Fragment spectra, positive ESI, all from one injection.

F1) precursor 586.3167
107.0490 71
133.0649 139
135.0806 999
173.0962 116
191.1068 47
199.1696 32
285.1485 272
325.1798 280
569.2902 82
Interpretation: Tentatively CC(C)(c1ccc(O)cc1)c1ccc(OCC(O)COc2ccc(C(C)(C)c3ccc(OCC4CO4)cc3)cc2)cc1 or a related isomer (C36H40O6, [M+NH4]+). Likely class: Benzene and substituted derivatives. It comes off at 7.6 min.
Structure candidates for C36H40O6 [M+NH4]+, most likely first: CC(C)(c1ccc(O)cc1)c1ccc(OCC(O)COc2ccc(C(C)(C)c3ccc(OCC4CO4)cc3)cc2)cc1 (39%); CC1(C)c2ccc(cc2)OCC(O)COc2ccc(cc2)C(C)(C)c2ccc(cc2)OCC(O)COc2ccc1cc2 (32%); other (29%)

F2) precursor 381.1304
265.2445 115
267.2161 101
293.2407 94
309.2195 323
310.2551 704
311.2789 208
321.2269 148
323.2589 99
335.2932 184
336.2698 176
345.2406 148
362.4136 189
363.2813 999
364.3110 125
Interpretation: The ion is C20H22NaO6+. Another ion of the same compound would help confirm this. Much of the strong signal is not assigned to this ion. It comes off at 6.3 min.

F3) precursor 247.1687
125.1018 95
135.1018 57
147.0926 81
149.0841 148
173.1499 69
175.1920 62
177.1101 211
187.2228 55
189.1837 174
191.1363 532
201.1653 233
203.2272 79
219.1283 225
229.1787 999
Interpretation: The ion is C16H23O2+. A better scan would help confirm this. Much of the strong signal is not assigned to this ion. It comes off at 7.5 min.

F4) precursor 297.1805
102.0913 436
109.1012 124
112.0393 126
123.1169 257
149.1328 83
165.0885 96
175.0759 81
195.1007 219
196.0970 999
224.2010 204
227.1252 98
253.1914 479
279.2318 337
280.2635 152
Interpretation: Mass differences fit CO2 to 253.1914. Ion formula probably C15H25N2O4+. A better scan would help confirm this. It comes off at 6.8 min.

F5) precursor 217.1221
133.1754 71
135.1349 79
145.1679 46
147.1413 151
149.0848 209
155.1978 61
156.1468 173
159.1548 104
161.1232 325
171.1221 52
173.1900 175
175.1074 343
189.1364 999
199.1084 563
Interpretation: Ion formula probably C14H17O2+. A better scan would help confirm this. Much of the strong signal is not assigned to this ion. It comes off at 7.0 min.

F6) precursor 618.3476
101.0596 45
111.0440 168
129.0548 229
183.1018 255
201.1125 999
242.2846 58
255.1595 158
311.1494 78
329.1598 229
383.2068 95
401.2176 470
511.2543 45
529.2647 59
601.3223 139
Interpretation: Mass differences fit NH3 to 601.3223. Likely (AA-BD)3 cyclic, O=C1CCCCC(=O)OCCCCOC(=O)CCCCC(=O)OCCCCOC(=O)CCCCC(=O)OCCCCO1 (C30H48O12, [M+NH4]+). Likely class: Carboxylic acids and derivatives. It comes off at 7.6 min.
Structure candidates for C30H48O12 [M+NH4]+, most likely first: (AA-BD)3 cyclic, O=C1CCCCC(=O)OCCCCOC(=O)CCCCC(=O)OCCCCOC(=O)CCCCC(=O)OCCCCO1 (82%); other (18%)

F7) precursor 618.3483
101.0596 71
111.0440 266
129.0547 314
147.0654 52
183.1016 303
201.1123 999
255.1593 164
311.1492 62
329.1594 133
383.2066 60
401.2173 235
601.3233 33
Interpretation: Likely (AA-BD)3 cyclic, O=C1CCCCC(=O)OCCCCOC(=O)CCCCC(=O)OCCCCOC(=O)CCCCC(=O)OCCCCO1 (C30H48O12, [M+NH4]+). Likely class: Carboxylic acids and derivatives. It comes off at 6.5 min.
Structure candidates for C30H48O12 [M+NH4]+, most likely first: (AA-BD)3 cyclic, O=C1CCCCC(=O)OCCCCOC(=O)CCCCC(=O)OCCCCOC(=O)CCCCC(=O)OCCCCO1 (82%); other (18%)

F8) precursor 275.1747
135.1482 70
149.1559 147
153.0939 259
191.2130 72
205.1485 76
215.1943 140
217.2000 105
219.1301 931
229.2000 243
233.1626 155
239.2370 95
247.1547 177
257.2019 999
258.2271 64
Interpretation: Ion formula probably C16H23N2O2+. A better scan would help confirm this. Much of the strong signal is not assigned to this ion. It comes off at 7.2 min.

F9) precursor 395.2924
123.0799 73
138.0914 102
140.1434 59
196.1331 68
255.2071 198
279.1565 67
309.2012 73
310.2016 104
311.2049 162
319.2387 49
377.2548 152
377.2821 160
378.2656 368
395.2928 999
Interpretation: Mass differences fit NH3 to 378.2656, H2O to 377.2821. Small ions: 140.1434 C9H18N+, 138.0914 C8H12NO+. Formula: undetermined. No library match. It comes off at 6.7 min.

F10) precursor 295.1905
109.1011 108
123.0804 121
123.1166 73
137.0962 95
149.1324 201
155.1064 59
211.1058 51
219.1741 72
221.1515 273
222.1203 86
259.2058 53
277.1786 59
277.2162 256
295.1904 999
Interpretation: Mass differences fit C6H10O4 to 149.1324. The ion is C17H27O4+. It comes off at 6.8 min.

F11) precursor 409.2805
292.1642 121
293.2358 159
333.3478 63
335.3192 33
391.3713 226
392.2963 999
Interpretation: The ion is C21H37N4O4+. Another ion of the same compound would help confirm this. Much of the strong signal is not assigned to this ion. It comes off at 6.7 min.

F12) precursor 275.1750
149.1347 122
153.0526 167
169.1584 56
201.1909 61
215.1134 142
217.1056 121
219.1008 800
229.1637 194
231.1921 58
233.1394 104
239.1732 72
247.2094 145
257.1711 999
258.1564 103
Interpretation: The ion is C16H23N2O2+. Another ion of the same compound would help confirm this. Much of the strong signal is not assigned to this ion. It comes off at 6.1 min.

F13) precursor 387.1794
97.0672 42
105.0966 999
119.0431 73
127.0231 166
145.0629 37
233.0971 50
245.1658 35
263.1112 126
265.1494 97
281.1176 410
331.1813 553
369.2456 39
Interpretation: Ion formula probably C22H27O6+. A better scan would help confirm this. Much of the strong signal is not assigned to this ion. It comes off at 6.7 min.

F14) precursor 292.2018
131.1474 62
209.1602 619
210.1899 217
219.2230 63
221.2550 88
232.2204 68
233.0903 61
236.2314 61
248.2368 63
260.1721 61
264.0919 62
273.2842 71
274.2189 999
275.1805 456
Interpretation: The ion is C16H26N3O2+. A better scan would help confirm this. Much of the strong signal is not assigned to this ion. It comes off at 6.4 min.

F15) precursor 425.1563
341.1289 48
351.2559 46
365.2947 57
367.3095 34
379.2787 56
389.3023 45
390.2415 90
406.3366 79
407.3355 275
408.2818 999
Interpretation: Ion formula probably C22H26NaO7+. Another ion of the same compound would help confirm this. Much of the strong signal is not assigned to this ion. It comes off at 6.9 min.

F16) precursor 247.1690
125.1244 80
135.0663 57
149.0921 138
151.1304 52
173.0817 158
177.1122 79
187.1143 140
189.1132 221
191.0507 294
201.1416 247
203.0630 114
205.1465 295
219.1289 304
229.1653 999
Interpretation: The ion is C16H23O2+. A better scan would help confirm this. Much of the strong signal is not assigned to this ion. It comes off at 6.4 min.

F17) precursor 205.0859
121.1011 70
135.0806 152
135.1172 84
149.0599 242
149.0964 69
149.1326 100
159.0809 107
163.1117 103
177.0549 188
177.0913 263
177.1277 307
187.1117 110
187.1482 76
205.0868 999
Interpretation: Mass differences fit CO to 177.0913, C2H4 to 177.0549, CH2O2 to 159.0809. Ion formula probably C12H13O3+. It comes off at 6.6 min.
Structure candidates for C12H14O4 [M+H-H2O]+, most likely first: 4-(4-ethoxyphenyl)-4-oxobutanoic acid, CCOc1ccc(C(=O)CCC(=O)O)cc1 (17%); other (83%)

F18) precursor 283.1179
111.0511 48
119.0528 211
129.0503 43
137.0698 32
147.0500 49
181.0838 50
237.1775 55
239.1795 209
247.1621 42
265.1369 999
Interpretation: Ion formula probably C14H19O6+. A better scan would help confirm this. Much of the strong signal is not assigned to this ion. It comes off at 6.7 min.

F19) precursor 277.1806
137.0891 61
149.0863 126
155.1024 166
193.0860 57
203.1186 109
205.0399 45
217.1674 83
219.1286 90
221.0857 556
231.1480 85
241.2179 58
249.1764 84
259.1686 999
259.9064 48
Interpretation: C17H25O3+; most likely C17H24O3 as [M+H]+. No structure assigned. A better scan would help confirm this. It comes off at 6.4 min.

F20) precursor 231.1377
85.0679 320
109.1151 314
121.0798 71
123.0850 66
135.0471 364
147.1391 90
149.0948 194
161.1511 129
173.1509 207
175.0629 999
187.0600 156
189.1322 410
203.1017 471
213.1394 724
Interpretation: The ion is C15H19O2+. A better scan would help confirm this. Much of the strong signal is not assigned to this ion. It comes off at 7.2 min.

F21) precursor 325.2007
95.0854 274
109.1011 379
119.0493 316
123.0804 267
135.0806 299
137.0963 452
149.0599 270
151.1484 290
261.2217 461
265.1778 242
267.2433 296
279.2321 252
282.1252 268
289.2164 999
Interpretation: Ion formula probably C18H29O5+. This spectrum alone may not be enough to confirm it. It comes off at 7.0 min.

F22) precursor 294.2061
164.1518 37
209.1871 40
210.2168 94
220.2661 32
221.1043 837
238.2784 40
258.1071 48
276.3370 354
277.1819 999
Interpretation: Ion formula probably C17H28NO3+. It comes off at 7.1 min.

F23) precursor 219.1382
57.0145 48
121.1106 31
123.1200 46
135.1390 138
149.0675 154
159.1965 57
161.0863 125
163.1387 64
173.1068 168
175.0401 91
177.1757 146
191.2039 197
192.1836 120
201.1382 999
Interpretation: Ion formula probably C14H19O2+. A better scan would help confirm this. Much of the strong signal is not assigned to this ion. It comes off at 6.6 min.

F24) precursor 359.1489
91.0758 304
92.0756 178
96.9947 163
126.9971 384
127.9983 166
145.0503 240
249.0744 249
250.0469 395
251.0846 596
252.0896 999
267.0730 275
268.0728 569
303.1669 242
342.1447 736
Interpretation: The ion is C20H23O6+. A better scan would help confirm this. Much of the strong signal is not assigned to this ion. It comes off at 6.3 min.

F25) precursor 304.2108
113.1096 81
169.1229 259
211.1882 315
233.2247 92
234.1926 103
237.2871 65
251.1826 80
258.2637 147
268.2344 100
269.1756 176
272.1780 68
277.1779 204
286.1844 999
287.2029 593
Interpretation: Ion formula probably C15H30NO5+. A better scan would help confirm this. Much of the strong signal is not assigned to this ion. It comes off at 6.3 min.

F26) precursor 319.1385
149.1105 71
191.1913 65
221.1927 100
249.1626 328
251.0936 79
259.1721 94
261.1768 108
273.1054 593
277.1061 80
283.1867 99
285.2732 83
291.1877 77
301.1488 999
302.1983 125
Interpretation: Ion formula probably C14H23O8+. A better scan would help confirm this. Much of the strong signal is not assigned to this ion. It comes off at 7.3 min.

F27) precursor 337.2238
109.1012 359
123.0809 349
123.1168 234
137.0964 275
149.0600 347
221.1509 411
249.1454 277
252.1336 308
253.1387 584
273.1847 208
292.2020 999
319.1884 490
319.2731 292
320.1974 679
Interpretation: Mass differences fit NH3 to 320.1974, CH3NO to 292.2020. Small ions: 137.0964 C9H13O+, 123.1168 C9H15+, 123.0809 C8H11O+, 109.1012 C8H13+. Formula: undetermined. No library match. It comes off at 6.2 min.

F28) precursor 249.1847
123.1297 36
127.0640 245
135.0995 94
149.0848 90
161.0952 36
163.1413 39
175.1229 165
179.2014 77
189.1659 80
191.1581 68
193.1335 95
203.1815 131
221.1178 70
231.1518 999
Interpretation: The ion is C16H25O2+. A better scan would help confirm this. Much of the strong signal is not assigned to this ion. It comes off at 7.2 min.

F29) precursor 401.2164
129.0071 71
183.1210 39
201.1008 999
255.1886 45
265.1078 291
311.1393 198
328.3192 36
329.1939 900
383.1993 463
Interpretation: The ion is C20H33O8+. A better scan would help confirm this. Much of the strong signal is not assigned to this ion. It comes off at 6.8 min.

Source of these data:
Organism: Homo sapiens
Instrument: LTQ Orbitrap Velos
Time: 36 h
Method: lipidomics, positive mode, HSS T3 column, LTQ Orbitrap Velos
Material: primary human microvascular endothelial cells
Extract: MPLEx chloroform phase (lipids)
Treatment: icMERS-CoV infection
Project: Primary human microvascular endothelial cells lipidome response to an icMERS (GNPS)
